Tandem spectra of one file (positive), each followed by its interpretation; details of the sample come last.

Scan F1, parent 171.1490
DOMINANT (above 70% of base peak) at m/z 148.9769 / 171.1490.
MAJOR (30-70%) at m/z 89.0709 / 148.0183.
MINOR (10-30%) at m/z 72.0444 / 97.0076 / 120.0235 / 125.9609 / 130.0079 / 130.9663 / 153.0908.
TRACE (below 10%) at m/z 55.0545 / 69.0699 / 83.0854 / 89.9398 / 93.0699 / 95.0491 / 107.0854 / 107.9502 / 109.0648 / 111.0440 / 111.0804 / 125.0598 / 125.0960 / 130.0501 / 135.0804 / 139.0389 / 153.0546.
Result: Best ion formula, uncertain: C9H19N2O+. This scan alone may not settle the call. Much of the strong signal is not assigned to this ion. Retention time: 0.9 min.

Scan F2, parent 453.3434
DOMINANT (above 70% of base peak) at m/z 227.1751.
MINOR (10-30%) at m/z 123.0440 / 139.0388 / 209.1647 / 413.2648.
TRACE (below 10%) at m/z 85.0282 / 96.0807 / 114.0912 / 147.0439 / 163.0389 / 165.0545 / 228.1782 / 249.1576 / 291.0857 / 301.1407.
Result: Main product ions: 227.1751 C12H23N2O2+, 209.1647 C12H21N2O+, 139.0388 C7H7O3+, 123.0440 C7H7O2+. Best ion formula, uncertain: C24H45N4O4+. Estimated probability 0.74. Retention time: 0.9 min.

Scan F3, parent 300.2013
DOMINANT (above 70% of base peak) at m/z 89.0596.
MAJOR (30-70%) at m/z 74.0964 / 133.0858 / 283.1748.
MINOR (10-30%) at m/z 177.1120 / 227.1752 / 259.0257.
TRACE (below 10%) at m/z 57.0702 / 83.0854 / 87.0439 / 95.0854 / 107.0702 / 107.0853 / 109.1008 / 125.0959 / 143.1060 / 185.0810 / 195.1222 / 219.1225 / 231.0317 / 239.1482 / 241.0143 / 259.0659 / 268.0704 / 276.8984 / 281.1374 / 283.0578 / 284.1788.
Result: Losses from the precursor: NH3 to 283.1748. Main product ions: 283.1748 C12H27O7+, 133.0858 C6H13O3+, 89.0596 C4H9O2+. Best ion formula, uncertain: C12H30NO7+. Estimated probability 0.86. Retention time: 0.9 min.

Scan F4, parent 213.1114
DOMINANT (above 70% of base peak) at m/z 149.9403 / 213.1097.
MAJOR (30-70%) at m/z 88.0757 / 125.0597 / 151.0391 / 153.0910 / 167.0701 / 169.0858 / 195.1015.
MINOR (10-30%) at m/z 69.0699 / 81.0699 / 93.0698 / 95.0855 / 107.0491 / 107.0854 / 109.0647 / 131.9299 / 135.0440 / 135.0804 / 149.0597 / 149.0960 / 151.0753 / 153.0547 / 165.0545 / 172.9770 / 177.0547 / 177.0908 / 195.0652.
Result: Losses from the precursor: H2O to 195.1015, 2 H2O to 177.0908, C2H6O to 167.0701, C2H4O2 to 153.0910. Fragments with one fitting formula: 169.0858 C9H13O3+, 167.0701 C9H11O3+, 153.0910 C9H13O2+, 149.0960 C10H13O+, 125.0597 C7H9O2+, 107.0854 C8H11+, 95.0855 C7H11+, 88.0757 C4H10NO+. No confident formula. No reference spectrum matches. Retention time: 0.9 min.

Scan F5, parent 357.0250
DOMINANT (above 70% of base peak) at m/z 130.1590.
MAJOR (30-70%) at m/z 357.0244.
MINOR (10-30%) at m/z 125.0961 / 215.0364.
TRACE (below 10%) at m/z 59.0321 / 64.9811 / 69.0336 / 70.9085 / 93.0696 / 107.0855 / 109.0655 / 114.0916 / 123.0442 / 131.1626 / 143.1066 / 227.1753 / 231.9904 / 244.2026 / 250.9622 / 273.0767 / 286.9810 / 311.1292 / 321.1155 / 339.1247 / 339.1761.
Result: Best ion formula, uncertain: C12H14NaO9S+. Another ion of the same compound would help confirm this. Retention time: 0.9 min.

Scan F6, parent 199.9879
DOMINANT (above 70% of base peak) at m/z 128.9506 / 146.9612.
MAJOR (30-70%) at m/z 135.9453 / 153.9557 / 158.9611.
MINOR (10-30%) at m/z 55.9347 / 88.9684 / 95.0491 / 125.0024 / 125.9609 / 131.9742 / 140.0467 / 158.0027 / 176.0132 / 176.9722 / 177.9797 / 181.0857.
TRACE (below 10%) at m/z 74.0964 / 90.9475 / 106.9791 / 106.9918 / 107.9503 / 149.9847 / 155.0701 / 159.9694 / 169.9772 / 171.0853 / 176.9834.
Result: Likely iron adduct ion: FeC5H8N2O3+. Estimated probability 0.94. Retention time: 0.9 min.

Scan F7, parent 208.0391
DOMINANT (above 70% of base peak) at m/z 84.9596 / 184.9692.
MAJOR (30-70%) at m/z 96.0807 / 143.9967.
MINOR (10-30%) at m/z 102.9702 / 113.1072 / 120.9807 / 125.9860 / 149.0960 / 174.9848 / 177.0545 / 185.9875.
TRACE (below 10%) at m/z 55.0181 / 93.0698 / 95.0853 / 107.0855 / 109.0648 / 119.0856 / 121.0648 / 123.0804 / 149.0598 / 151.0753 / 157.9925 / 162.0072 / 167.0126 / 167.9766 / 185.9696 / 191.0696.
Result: Fragments with one fitting formula: 55.0181 C3H3O+. No confident formula. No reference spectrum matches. Retention time: 0.9 min.

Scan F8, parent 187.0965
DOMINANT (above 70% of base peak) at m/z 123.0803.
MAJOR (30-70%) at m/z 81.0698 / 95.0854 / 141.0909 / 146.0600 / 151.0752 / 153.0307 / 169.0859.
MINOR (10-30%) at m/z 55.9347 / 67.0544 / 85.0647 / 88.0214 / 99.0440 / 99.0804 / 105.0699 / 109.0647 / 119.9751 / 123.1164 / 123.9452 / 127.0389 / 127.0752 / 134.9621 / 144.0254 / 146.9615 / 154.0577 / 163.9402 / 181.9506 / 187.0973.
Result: Losses from the precursor: H2O to 169.0859, 2 H2O to 151.0752, CH2O2 to 141.0909, CH2O2 + H2O to 123.0803. Fragments: 141.0909 C8H13O2+, 123.0803 C8H11O+. Ion C9H15O4+, likely [M+H]+ of C9H14O4; structure open. Estimated probability 0.83. Retention time: 0.9 min.

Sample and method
Source given for the study: built environment
Instrument: Q Exactive
Study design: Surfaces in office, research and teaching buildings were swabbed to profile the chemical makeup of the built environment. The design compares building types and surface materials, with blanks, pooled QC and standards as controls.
Sample metadata: surface location: floor_addIfOfficeOrLab; material: linoleum surface swab; setting: office building; extract: 50% ethanol; method: C18 positive ESI Q Exactive Plus
Study: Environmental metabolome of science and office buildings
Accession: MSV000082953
